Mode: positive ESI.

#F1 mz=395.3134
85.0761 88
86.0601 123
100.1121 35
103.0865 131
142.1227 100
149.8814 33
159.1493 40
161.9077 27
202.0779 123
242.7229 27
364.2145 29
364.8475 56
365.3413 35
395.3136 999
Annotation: No confident match or formula. The spectrum may be mixed. Observed at 5.9 min. CE 23.

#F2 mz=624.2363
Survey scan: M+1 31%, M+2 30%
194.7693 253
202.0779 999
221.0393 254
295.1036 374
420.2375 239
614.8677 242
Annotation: Unassigned. Observed at 5.9 min. CE 23.

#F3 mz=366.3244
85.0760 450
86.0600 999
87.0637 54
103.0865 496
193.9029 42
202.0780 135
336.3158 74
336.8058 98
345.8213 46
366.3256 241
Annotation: Unknown. Observed at 5.9 min. CE 23.

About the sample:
Organism or sample type: Homo sapiens
MS platform: Thermo Orbitrap Exploris 240
Preparation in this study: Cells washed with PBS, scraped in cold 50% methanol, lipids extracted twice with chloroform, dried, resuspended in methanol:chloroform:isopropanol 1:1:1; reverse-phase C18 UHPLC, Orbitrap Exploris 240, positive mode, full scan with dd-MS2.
Material: cultured fibroblast cells
Strain: HFF-hTERT fibroblasts
Treatment: HCMV infection (TB40/E-GFP)
Time: 72 hours post infection
Sample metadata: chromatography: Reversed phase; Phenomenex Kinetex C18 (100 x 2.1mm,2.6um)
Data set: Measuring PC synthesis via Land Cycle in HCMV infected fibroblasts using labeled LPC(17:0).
